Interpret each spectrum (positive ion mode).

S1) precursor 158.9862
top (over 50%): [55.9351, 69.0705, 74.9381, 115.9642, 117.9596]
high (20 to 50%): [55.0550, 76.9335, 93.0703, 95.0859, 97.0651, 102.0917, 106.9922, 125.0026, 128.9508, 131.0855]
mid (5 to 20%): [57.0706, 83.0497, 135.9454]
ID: Reads as inorganic or metal-containing ion. A better scan would help confirm this. RT = 156 s

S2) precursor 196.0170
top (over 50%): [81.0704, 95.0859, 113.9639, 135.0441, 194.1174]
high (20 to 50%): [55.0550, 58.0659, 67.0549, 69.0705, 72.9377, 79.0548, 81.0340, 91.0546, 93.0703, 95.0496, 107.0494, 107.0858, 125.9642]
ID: Small ions: 107.0494 C7H7O+, 95.0496 C6H7O+, 91.0546 C7H7+, 81.0340 C5H5O+, 79.0548 C6H7+. Often a marker: 91.0546 (benzyl or tropylium); isomers are possible. No confident formula. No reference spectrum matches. RT = 157 s

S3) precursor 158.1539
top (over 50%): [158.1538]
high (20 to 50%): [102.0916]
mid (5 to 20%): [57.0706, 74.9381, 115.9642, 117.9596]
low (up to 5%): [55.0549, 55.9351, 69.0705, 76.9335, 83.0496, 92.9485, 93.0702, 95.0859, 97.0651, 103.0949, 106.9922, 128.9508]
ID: Ion C9H20NO+, likely [M+H]+ of C9H19NO; structure open. RT = 158 s.
Peak formulas, by exact mass: m/z 55.0549 C4H7+; m/z 57.0706 C4H9+; m/z 69.0705 C5H9+ loss of C4H11NO; m/z 83.0496 C5H7O+ loss of C4H13N; m/z 95.0859 C7H11+ loss of C2H9NO; m/z 102.0916 C5H12NO+ loss of C4H8; m/z 158.1538 C9H20NO+ precursor

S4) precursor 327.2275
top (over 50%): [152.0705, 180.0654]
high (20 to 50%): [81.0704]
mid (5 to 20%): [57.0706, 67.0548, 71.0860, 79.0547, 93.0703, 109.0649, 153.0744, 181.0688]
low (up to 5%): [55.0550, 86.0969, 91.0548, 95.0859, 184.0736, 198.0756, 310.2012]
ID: Ion C17H31N2O4+, likely [M+NH4]+ of C17H27NO4; structure open. RT = 155 s.
Peak formulas, by exact mass: m/z 57.0706 C4H9+; m/z 67.0548 C5H7+; m/z 71.0860 C5H11+; m/z 79.0547 C6H7+; m/z 81.0704 C6H9+; m/z 93.0703 C7H9+; m/z 95.0859 C7H11+; m/z 109.0649 C7H9O+; m/z 152.0705 C8H10NO2+

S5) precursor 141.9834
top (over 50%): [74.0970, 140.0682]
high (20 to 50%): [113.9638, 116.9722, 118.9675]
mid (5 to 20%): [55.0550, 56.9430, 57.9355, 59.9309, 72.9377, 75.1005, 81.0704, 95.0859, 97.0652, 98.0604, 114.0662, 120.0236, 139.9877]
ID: Reads as inorganic or metal-containing ion. A better scan would help confirm this. RT = 157 s

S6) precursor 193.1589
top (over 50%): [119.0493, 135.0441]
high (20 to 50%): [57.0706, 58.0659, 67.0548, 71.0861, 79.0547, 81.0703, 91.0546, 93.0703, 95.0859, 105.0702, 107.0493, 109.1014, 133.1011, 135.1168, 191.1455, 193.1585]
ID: Composition C13H21O+; not identified further. RT = 159 s.
Peak formulas, by exact mass: m/z 57.0706 C4H9+; m/z 67.0548 C5H7+; m/z 71.0861 C5H11+; m/z 79.0547 C6H7+; m/z 81.0703 C6H9+; m/z 91.0546 C7H7+; m/z 93.0703 C7H9+; m/z 95.0859 C7H11+ loss of C6H10O; m/z 105.0702 C8H9+ loss of C5H12O; m/z 107.0493 C7H7O+ loss of C6H14; m/z 109.1014 C8H13+ loss of C5H8O; m/z 133.1011 C10H13+ loss of C3H8O; m/z 135.1168 C10H15+ loss of C3H6O; m/z 193.1585 C13H21O+ precursor

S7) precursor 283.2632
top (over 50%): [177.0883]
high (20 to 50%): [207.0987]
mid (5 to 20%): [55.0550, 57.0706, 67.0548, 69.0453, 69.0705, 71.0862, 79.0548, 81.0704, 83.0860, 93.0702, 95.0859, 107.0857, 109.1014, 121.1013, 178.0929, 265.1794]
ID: Composition C18H35O2+; not identified further. Much of the strong signal is not assigned to this ion. RT = 155 s

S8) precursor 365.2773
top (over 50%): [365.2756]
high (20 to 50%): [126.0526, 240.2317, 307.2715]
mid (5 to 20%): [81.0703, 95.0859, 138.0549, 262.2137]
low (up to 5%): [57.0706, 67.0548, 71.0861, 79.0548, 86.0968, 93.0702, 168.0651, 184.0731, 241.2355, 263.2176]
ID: Small ions: 95.0859 C7H11+, 93.0702 C7H9+, 86.0968 C5H12N+, 81.0703 C6H9+, 79.0548 C6H7+, 71.0861 C5H11+, 67.0548 C5H7+, 57.0706 C4H9+. No confident formula. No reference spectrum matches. RT = 158 s

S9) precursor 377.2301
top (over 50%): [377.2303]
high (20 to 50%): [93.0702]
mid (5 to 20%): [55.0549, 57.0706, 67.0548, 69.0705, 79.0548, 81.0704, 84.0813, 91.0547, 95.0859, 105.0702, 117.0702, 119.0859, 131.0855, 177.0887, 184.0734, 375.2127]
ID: Small ions: 131.0855 C10H11+, 119.0859 C9H11+, 117.0702 C9H9+, 105.0702 C8H9+, 95.0859 C7H11+, 93.0702 C7H9+, 91.0547 C7H7+, 84.0813 C5H10N+, 81.0704 C6H9+, 79.0548 C6H7+, 69.0705 C5H9+, 67.0548 C5H7+, 57.0706 C4H9+, 55.0549 C4H7+. Often a marker: 91.0547 (benzyl or tropylium), 84.0813 (lysine or pipecolate immonium); isomers are possible. No confident formula. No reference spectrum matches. RT = 157 s

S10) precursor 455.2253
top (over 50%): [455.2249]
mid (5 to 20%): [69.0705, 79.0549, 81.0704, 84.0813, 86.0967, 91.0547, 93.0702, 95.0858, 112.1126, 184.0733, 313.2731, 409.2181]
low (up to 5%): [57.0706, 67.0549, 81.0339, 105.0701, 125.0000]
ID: Small ions: 112.1126 C7H14N+, 105.0701 C8H9+, 95.0858 C7H11+, 93.0702 C7H9+, 91.0547 C7H7+, 86.0967 C5H12N+, 84.0813 C5H10N+, 81.0704 C6H9+, 81.0339 C5H5O+, 79.0549 C6H7+, 69.0705 C5H9+, 67.0549 C5H7+, 57.0706 C4H9+. Often a marker: 91.0547 (benzyl or tropylium), 84.0813 (lysine or pipecolate immonium); isomers are possible. No confident formula. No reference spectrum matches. RT = 155 s

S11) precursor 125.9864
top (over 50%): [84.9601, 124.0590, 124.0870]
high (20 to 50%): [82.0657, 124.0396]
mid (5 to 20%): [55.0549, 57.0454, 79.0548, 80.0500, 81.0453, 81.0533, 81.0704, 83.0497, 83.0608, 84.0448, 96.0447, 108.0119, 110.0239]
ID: No confident formula. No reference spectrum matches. RT = 155 s

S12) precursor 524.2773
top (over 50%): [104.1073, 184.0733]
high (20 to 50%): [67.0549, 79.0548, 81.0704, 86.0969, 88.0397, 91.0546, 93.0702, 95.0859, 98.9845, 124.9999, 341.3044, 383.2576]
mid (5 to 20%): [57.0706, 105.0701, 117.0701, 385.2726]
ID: Tentative formulas, best first: C27H43NO7P+ 0.71. If right, neutral C27H42NO7P, [M+H]+. Under C27H43NO7P+: fragment formulas: 184.0733 C5H15NO4P+, 124.9999 C2H6O4P+, 117.0701 C9H9+, 105.0701 C8H9+, 104.1073 C5H14NO+, 98.9845 H4O4P+, 95.0859 C7H11+, 93.0702 C7H9+, 91.0546 C7H7+, 88.0397 C3H6NO2+, 86.0969 C5H12N+, 81.0704 C6H9+, 79.0548 C6H7+, 67.0549 C5H7+, 57.0706 C4H9+. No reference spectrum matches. RT = 159 s

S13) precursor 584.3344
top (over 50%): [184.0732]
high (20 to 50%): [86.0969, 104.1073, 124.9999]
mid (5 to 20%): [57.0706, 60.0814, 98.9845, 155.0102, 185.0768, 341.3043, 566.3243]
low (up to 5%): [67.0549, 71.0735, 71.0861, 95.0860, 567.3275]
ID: A weak lead: LPC 22:6;O, C30H50NO8P, [M+H]+. RT = 159 s.
Peak formulas, by exact mass: m/z 57.0706 C4H9+; m/z 60.0814 C3H10N+; m/z 86.0969 C5H12N+; m/z 98.9845 H4O4P+; m/z 104.1073 C5H14NO+; m/z 124.9999 C2H6O4P+; m/z 155.0102 C3H8O5P+; m/z 184.0732 C5H15NO4P+; m/z 341.3043 C21H41O3+; m/z 566.3243 C30H49NO7P+ loss of H2O

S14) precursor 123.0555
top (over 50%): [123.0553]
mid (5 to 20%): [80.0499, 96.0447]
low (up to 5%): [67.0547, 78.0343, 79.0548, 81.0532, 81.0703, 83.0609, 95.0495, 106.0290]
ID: [M+H]+ of C6H6N2O; best candidate, uncertain: Nicotinamide, NC(=O)c1cccnc1. Likely class: Pyridines and derivatives. RT = 157 s.
Peak formulas, by exact mass: m/z 67.0547 C5H7+ loss of CN2O; m/z 78.0343 C5H4N+ loss of CH3NO; m/z 80.0499 C5H6N+ loss of HNCO; m/z 96.0447 C5H6NO+ loss of HCN; m/z 106.0290 C6H4NO+ loss of NH3; m/z 123.0553 C6H7N2O+ precursor
Chance of each structure for C6H6N2O [M+H]+: Nicotinamide, NC(=O)c1cccnc1 0.55; not listed 0.45

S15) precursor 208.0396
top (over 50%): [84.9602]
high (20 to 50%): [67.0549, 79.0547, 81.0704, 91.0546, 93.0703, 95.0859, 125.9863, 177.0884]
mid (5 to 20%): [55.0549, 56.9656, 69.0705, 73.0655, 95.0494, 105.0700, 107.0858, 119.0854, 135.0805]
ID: Small ions: 73.0655 C4H9O+, 69.0705 C5H9+, 67.0549 C5H7+, 55.0549 C4H7+. No confident formula. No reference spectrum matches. RT = 155 s

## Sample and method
Organism or sample type: Mus musculus
MS platform: Q Exactive
Study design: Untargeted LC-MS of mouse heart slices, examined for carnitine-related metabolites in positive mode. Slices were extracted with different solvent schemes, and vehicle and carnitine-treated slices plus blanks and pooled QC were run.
Method: C8 column, positive mode, Q Exactive
Material: heart slices
Latitude and longitude as deposited: 35.19 N, 97.44 W
Extract: methanol-water (1:1)
Data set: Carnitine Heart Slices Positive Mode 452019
